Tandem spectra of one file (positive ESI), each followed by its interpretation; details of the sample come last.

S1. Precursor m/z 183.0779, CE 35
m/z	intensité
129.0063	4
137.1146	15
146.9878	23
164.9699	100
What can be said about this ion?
Tentative composition C6H16O4P+. A better scan would help confirm this. Much of the strong signal is not assigned to this ion. The spectrum may be mixed. It comes off at 21.4 min.

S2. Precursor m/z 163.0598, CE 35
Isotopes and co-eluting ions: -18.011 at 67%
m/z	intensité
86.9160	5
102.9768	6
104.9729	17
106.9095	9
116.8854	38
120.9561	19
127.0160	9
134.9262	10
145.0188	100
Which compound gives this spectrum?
Tentative composition C6H11O5+. This ion alone may not settle the call. Much of the strong signal is not assigned to this ion. It comes off at 22.4 min.

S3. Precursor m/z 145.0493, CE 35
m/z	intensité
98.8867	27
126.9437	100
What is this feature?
Tentative composition C6H9O4+. This ion alone may not settle the call. Much of the strong signal is not assigned to this ion. It comes off at 21.5 min.

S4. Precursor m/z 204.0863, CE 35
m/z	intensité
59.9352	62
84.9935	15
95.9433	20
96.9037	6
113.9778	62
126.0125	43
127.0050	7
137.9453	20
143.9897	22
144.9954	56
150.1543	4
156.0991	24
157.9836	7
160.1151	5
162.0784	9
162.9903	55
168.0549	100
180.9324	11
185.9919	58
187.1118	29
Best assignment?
Tentative composition C8H14NO5+. This ion alone may not settle the call. Much of the strong signal is not assigned to this ion. It comes off at 21.4 min.

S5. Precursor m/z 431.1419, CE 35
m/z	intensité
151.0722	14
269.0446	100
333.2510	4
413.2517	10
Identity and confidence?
Not annotated. It comes off at 23.6 min.

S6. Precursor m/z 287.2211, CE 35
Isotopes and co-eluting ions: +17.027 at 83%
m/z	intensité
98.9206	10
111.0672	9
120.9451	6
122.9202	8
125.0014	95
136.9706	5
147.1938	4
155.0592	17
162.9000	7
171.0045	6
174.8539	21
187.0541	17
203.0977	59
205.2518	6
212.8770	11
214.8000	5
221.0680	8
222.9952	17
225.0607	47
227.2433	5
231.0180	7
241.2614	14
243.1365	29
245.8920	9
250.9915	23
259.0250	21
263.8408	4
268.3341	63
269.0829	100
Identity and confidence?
Tentative composition C16H31O4+. A better scan would help confirm this. Much of the strong signal is not assigned to this ion. It comes off at 22.3 min.

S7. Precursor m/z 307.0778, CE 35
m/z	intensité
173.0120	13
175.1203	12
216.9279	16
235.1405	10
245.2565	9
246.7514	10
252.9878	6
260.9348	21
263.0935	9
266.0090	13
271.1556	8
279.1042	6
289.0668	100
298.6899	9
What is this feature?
Losses from the precursor: H2O to 289.0668. Ranked ion formulas (unconfirmed): C10H15N2O9+ 0.11. It comes off at 23.3 min.

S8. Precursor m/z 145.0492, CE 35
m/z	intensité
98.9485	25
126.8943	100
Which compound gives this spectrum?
Tentative composition C6H9O4+. A better scan would help confirm this. Much of the strong signal is not assigned to this ion. It comes off at 23.1 min.

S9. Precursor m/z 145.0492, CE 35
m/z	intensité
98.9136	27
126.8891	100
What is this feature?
Tentative composition C6H9O4+. Much of the strong signal is not assigned to this ion. It comes off at 22.7 min.

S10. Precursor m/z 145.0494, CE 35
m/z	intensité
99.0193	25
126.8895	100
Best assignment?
Tentative composition C6H9O4+. Much of the strong signal is not assigned to this ion. The spectrum may be mixed. It comes off at 23.5 min.

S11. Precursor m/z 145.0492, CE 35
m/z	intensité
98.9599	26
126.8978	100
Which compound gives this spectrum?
Tentative composition C6H9O4+. A better scan would help confirm this. Much of the strong signal is not assigned to this ion. It comes off at 23.5 min.

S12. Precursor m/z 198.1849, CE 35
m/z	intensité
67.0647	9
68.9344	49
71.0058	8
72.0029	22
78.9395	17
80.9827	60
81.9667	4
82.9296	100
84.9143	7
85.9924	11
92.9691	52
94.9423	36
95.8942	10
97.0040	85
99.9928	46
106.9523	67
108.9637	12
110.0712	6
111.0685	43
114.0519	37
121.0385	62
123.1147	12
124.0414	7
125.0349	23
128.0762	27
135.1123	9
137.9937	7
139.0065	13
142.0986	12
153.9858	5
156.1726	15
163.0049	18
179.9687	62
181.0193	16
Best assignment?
No confident match or formula. It comes off at 23.0 min.

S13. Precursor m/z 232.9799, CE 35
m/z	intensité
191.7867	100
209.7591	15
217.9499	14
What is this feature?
Reads as inorganic or metal-containing ion. Estimated probability 0.80. It comes off at 22.0 min.

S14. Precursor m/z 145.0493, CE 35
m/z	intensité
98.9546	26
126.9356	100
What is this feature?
Tentative composition C6H9O4+. A better scan would help confirm this. Much of the strong signal is not assigned to this ion. It comes off at 22.2 min.

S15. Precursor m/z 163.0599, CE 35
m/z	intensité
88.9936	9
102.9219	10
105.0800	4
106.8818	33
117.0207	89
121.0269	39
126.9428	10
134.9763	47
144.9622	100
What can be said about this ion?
Tentative composition C6H11O5+. This ion alone may not settle the call. Much of the strong signal is not assigned to this ion. It comes off at 23.4 min.

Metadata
Listed for the study as a whole: Petroselinum crispum, blank sample
Mass spectrometer: LTQ-FT (Thermo Fisher Scientific)
This injection: tissue: shoot; cultivar: Paramount; organism: Petroselinum crispum
Study: LC-MS analysis of parsley
